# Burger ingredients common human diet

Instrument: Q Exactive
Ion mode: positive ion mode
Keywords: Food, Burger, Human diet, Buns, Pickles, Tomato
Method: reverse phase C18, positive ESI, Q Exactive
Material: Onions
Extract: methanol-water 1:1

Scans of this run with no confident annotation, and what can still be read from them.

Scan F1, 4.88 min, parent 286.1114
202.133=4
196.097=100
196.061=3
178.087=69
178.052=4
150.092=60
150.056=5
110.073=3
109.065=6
Tentative composition C13H20NO4S+. A better scan would help confirm this. (p = 0.83).
Assigned peaks: 109.065 = C7H9O+; 150.056 = C8H8NO2+; 150.092 = C9H12NO+; 178.087 = C10H12NO2+; 196.097 = C10H14NO3+ (C3H6OS lost)

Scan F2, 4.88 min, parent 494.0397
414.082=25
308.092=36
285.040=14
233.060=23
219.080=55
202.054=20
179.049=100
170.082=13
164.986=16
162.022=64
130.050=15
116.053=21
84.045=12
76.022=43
Neutral losses: SO3 to 414.082. Low-mass fragments fit 170.082 C8H12NO3+, 130.050 C5H8NO3+, 84.045 C4H6NO+. No formula scored well. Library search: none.

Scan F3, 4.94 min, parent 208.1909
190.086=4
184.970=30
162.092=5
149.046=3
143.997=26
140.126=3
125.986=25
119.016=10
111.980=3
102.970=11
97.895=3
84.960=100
Likely inorganic or metal-containing ion. A better scan would help confirm this. (p = 0.78)

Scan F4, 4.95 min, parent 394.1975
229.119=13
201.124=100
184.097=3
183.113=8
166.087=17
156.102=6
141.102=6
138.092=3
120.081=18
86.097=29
[M+H]+ of C19H27N3O6; a weak lead is Asp-Ile-Phe, CCC(C)C(NC(=O)C(N)CC(=O)O)C(=O)NC(Cc1ccccc1)C(=O)O or something close to it. Likely class: Polypeptides. (p = 0.52).
Candidates for C19H27N3O6 [M+H]+, with the chance of each: Asp-Ile-Phe, CCC(C)C(NC(=O)C(N)CC(=O)O)C(=O)NC(Cc1ccccc1)C(=O)O (0.52); Asp-Leu-Phe, CC(C)CC(NC(=O)C(N)CC(=O)O)C(=O)NC(Cc1ccccc1)C(=O)O (0.07); not listed (0.41)
Assigned peaks: 86.097 = C5H12N+; 120.081 = C8H10N+; 141.102 = C7H13N2O+; 156.102 = C8H14NO2+; 166.087 = C9H12NO2+; 183.113 = C9H15N2O2+; 201.124 = C9H17N2O3+; 229.119 = C10H17N2O4+

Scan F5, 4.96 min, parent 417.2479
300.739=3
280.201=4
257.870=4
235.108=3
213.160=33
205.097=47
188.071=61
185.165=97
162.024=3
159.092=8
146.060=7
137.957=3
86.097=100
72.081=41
Low-mass fragments fit 159.092 C10H11N2+, 146.060 C9H8NO+, 86.097 C5H12N+, 72.081 C4H10N+. Often a marker: 86.097 (leucine or isoleucine immonium); isomers are possible. No formula scored well. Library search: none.

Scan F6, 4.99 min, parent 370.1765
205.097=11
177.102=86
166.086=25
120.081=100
Likely Phe-Gly-Phe, NC(Cc1ccccc1)C(=O)NCC(=O)NC(Cc1ccccc1)C(=O)O or a close isomer (C20H23N3O4, [M+H]+). (p = 0.76).
Candidates for C20H23N3O4 [M+H]+, with the chance of each: Phe-Gly-Phe, NC(Cc1ccccc1)C(=O)NCC(=O)NC(Cc1ccccc1)C(=O)O (0.76); not listed (0.24)
Assigned peaks: 120.081 = C8H10N+; 166.086 = C9H12NO2+; 177.102 = C10H13N2O+; 205.097 = C11H13N2O2+

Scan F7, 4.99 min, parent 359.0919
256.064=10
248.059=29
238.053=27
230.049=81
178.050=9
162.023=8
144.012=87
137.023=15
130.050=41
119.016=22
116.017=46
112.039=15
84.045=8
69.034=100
Neutral losses: C5H7NO3 to 230.049. Low-mass fragments fit 130.050 C5H8NO3+, 112.039 C5H6NO2+, 84.045 C4H6NO+, 69.034 C4H5O+. Formula candidates: C14H19N2O7S+ (score 0.21, explains 94%). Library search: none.

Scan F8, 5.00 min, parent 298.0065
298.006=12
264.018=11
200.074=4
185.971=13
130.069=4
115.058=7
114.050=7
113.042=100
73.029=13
Neutral losses: H2S to 264.018. Low-mass fragments fit 73.029 C3H5O2+. No formula scored well. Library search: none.
